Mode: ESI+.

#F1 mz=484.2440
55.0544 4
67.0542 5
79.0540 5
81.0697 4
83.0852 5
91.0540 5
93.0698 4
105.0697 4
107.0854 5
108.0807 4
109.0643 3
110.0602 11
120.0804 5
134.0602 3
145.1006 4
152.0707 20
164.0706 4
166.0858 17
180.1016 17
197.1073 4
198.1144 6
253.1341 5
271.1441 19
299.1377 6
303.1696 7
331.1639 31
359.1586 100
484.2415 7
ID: Ion C26H34N3O6+, likely [M+H]+ of C26H33N3O6; structure open. (p = 0.86). tR 5.3 min.
Peak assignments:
  67.0542 C5H7+
  79.0540 C6H7+
  83.0852 C6H11+
  91.0540 C7H7+
  107.0854 C8H11+
  108.0807 C7H10N+
  110.0602 C6H8NO+
  120.0804 C8H10N+
  152.0707 C8H10NO2+
  166.0858 C9H12NO2+
  180.1016 C10H14NO2+
  253.1341 C16H17N2O+
  271.1441 C16H19N2O2+
  299.1377 C17H19N2O3+
  303.1696 C17H23N2O3+
  331.1639 C18H23N2O4+
  359.1586 C19H23N2O5+
  484.2415 C26H34N3O6+ precursor

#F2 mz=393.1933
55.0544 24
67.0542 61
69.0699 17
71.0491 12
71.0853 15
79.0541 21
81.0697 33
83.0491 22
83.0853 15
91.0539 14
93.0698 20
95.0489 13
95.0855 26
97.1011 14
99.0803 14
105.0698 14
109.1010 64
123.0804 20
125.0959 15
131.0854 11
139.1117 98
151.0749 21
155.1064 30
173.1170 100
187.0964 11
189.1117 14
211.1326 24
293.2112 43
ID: Best ion formula, uncertain: C18H33O7S+. This ion alone may not settle the call. (p = 0.81). tR 5.3 min.
Peak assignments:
  55.0544 C4H7+
  67.0542 C5H7+
  69.0699 C5H9+
  71.0491 C4H7O+
  71.0853 C5H11+
  79.0541 C6H7+
  81.0697 C6H9+
  83.0491 C5H7O+
  83.0853 C6H11+
  91.0539 C7H7+
  93.0698 C7H9+
  95.0489 C6H7O+
  95.0855 C7H11+
  97.1011 C7H13+
  99.0803 C6H11O+
  105.0698 C8H9+
  109.1010 C8H13+
  123.0804 C8H11O+
  125.0959 C8H13O+
  131.0854 C10H11+
  139.1117 C9H15O+
  151.0749 C9H11O2+
  155.1064 C9H15O2+
  173.1170 C9H17O3+
  187.0964 C9H15O4+
  189.1117 C9H17O4+
  211.1326 C12H19O3+
  293.2112 C18H29O3+

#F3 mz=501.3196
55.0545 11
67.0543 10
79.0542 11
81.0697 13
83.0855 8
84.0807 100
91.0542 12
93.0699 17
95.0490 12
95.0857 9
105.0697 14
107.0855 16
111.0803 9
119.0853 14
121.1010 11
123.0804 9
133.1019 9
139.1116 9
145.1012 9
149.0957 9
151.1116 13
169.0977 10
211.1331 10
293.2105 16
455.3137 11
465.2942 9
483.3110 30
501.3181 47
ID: Mass differences fit CH2O2 to 455.3137. Small ions: 151.1116 C10H15O+, 149.0957 C10H13O+, 145.1012 C11H13+, 139.1116 C9H15O+, 123.0804 C8H11O+, 121.1010 C9H13+, 119.0853 C9H11+, 111.0803 C7H11O+, 107.0855 C8H11+, 105.0697 C8H9+, 95.0857 C7H11+, 95.0490 C6H7O+, 93.0699 C7H9+, 91.0542 C7H7+, 84.0807 C5H10N+, 83.0855 C6H11+, 81.0697 C6H9+, 79.0542 C6H7+, 67.0543 C5H7+, 55.0545 C4H7+. tR 5.3 min.

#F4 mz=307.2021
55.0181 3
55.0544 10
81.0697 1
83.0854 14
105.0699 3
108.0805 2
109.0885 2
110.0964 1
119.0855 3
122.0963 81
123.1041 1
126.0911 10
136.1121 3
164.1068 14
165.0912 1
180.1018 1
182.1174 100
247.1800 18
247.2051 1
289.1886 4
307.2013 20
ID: Best ion formula, uncertain: C17H27N2O3+. (p = 0.51). tR 5.4 min.
Peak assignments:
  55.0544 C4H7+
  83.0854 C6H11+
  122.0963 C8H12N+
  126.0911 C7H12NO+
  164.1068 C10H14NO+
  182.1174 C10H16NO2+
  247.1800 C15H23N2O+
  307.2013 C17H27N2O3+ precursor

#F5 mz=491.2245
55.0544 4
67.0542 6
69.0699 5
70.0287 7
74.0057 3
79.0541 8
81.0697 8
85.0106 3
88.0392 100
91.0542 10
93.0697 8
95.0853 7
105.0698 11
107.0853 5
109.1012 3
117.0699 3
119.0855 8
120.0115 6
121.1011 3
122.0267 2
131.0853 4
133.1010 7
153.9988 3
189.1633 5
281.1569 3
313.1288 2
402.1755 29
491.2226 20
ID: Ion C22H39N2O6S2+, likely [M+H]+ of C22H38N2O6S2; structure open. (p = 0.74). tR 5.4 min.
Peak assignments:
  55.0544 C4H7+
  67.0542 C5H7+
  69.0699 C5H9+
  70.0287 C3H4NO+
  79.0541 C6H7+
  81.0697 C6H9+
  88.0392 C3H6NO2+
  91.0542 C7H7+
  93.0697 C7H9+
  95.0853 C7H11+
  105.0698 C8H9+
  107.0853 C8H11+
  119.0855 C9H11+
  120.0115 C3H6NO2S+
  131.0853 C10H11+
  133.1010 C10H13+
  189.1633 C14H21+
  402.1755 C19H32NO4S2+
  491.2226 C22H39N2O6S2+ precursor

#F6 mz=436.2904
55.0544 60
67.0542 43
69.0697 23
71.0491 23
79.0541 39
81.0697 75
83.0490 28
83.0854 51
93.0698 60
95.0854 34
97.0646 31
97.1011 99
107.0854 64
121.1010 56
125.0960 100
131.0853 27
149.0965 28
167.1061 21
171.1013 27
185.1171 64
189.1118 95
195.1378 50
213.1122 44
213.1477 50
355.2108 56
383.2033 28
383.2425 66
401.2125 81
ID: Ion C21H42NO8+, likely [M+NH4]+ of C21H38O8; structure open. (p = 0.88). tR 5.4 min.
Peak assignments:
  55.0544 C4H7+
  67.0542 C5H7+
  69.0697 C5H9+
  71.0491 C4H7O+
  79.0541 C6H7+
  81.0697 C6H9+
  83.0490 C5H7O+
  83.0854 C6H11+
  93.0698 C7H9+
  95.0854 C7H11+
  97.0646 C6H9O+
  97.1011 C7H13+
  107.0854 C8H11+
  121.1010 C9H13+
  125.0960 C8H13O+
  131.0853 C10H11+
  149.0965 C10H13O+
  167.1061 C10H15O2+
  171.1013 C9H15O3+
  185.1171 C10H17O3+
  189.1118 C9H17O4+
  195.1378 C12H19O2+
  213.1122 C11H17O4+
  213.1477 C12H21O3+
  355.2108 C19H31O6+
  383.2425 C21H35O6+

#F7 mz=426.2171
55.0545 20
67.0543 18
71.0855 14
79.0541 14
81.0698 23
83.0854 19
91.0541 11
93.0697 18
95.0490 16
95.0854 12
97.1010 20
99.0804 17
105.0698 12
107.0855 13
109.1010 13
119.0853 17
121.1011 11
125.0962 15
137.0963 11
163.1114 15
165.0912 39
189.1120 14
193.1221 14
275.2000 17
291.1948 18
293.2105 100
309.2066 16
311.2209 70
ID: Small ions: 165.0912 C10H13O2+, 163.1114 C11H15O+, 137.0963 C9H13O+, 125.0962 C8H13O+, 121.1011 C9H13+, 119.0853 C9H11+, 109.1010 C8H13+, 107.0855 C8H11+, 105.0698 C8H9+, 99.0804 C6H11O+, 97.1010 C7H13+, 95.0854 C7H11+, 95.0490 C6H7O+, 93.0697 C7H9+, 91.0541 C7H7+, 83.0854 C6H11+, 81.0698 C6H9+, 79.0541 C6H7+, 71.0855 C5H11+, 67.0543 C5H7+, 55.0545 C4H7+. tR 5.4 min.

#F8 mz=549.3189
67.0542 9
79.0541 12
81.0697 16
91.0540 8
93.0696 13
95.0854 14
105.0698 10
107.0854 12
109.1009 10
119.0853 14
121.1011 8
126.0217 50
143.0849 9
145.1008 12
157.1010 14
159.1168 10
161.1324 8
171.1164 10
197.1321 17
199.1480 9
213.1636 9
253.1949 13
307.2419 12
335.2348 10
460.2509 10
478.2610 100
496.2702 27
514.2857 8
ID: Tentatively CC(CC(O)C(=O)NCCS(=O)(=O)O)C1CCC2C3C(O)CC4CC(O)CCC4(C)C3CC(O)C12C or a related isomer (C26H45NO8S, [M+NH4]+). (p = 0.51). tR 5.4 min.
Peak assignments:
  67.0542 C5H7+
  79.0541 C6H7+
  81.0697 C6H9+
  91.0540 C7H7+
  93.0696 C7H9+
  95.0854 C7H11+
  105.0698 C8H9+
  107.0854 C8H11+
  109.1009 C8H13+
  119.0853 C9H11+
  121.1011 C9H13+
  126.0217 C2H8NO3S+
  143.0849 C11H11+
  145.1008 C11H13+
  157.1010 C12H13+
  159.1168 C12H15+
  161.1324 C12H17+
  171.1164 C13H15+
  197.1321 C15H17+
  199.1480 C15H19+
  213.1636 C16H21+
  253.1949 C19H25+
  335.2348 C16H35N2O3S+
  460.2509 C26H38NO4S+
  478.2610 C26H40NO5S+
  496.2702 C26H42NO6S+
Chance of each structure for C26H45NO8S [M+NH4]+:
  CC(CC(O)C(=O)NCCS(=O)(=O)O)C1CCC2C3C(O)CC4CC(O)CCC4(C)C3CC(O)C12C: 0.25
  CC(CC(O)C(=O)NCCS(=O)(=O)O)C1CC(O)C2C3C(O)CC4CC(O)CCC4(C)C3CCC12C: 0.07
  not listed: 0.68

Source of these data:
Source: Mus musculus
MS platform: Q Exactive
Dataset: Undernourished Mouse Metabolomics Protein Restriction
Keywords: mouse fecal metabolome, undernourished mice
